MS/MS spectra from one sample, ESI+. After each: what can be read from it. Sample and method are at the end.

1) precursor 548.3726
184.0739:63[C5H15NO4P+] 522.3569:3[C26H53NO7P+ loss of C2H2] 530.3642:4[C28H53NO6P+ loss of H2O] 540.3689:32 548.3733:100[precursor]
Interpretation: Likely the lipid LPC 20:2 (C28H54NO7P, [M+H]+). Eluted at 1.8 min.

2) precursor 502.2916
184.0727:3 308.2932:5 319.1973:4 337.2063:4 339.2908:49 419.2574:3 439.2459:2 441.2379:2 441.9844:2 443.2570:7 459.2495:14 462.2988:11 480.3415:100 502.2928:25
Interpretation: Ion formula probably C23H46NNaO7P+. Eluted at 1.9 min.

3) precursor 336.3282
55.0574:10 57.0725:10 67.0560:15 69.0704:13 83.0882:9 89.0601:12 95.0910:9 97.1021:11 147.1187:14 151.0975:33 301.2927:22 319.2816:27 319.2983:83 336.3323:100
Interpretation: Losses from the precursor: H2O + NH3 to 301.2927. Fragments with one fitting formula: 97.1021 C7H13+, 89.0601 C4H9O2+, 69.0704 C5H9+. Commonly read as 89.0601 (polyethylene glycol unit), though other structures fit. Eluted at 2.0 min.

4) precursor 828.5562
184.0732:10[C5H15NO4P+] 492.3475:7 510.3578:100 548.3002:2 575.4144:2 608.3251:13 704.3853:13
Interpretation: C48H79NO8P+; most likely C48H78NO8P as [M+H]+. No structure assigned. Eluted at 2.0 min.

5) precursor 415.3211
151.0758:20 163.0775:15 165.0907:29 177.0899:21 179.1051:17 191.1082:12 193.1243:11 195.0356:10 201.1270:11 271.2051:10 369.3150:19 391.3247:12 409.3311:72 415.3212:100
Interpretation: Ion formula probably C27H43O3+. Eluted at 2.0 min.

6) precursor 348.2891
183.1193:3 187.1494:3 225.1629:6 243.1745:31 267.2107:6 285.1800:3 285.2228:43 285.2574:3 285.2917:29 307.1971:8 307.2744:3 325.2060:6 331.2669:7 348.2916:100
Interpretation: Ion formula probably C22H38NO2+. Eluted at 2.1 min.

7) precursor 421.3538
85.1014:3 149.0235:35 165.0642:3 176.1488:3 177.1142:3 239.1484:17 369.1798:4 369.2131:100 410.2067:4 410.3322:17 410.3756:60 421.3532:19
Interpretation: Ion formula probably C23H49O6+. This scan alone may not settle the call. Some main peaks are unassigned, so the spectrum may be mixed. Eluted at 2.1 min.

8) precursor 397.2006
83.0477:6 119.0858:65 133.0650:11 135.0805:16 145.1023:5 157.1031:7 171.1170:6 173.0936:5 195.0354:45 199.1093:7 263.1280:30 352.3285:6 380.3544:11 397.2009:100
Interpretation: Fragments with one fitting formula: 171.1170 C13H15+, 145.1023 C11H13+, 119.0858 C9H11+. Eluted at 2.1 min.

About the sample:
Species: Mus musculus
Study design: Agouti mouse dams were fed control, Mediterranean or western diets before and during pregnancy and lactation. Plasma lipidomics of offspring at about 10 months of age tests whether prenatal diet changes lipid composition and metabolic risk.
Method: QTOF positive mode
Material: plasma
Treatment: control diet (maternal)
Time: 10.4 months of age
Title: Metabolomics Workbench ST000779 - GNPS - Lipidomics pilot project for mice exposure to bisphenol A and high fat diets
Accession: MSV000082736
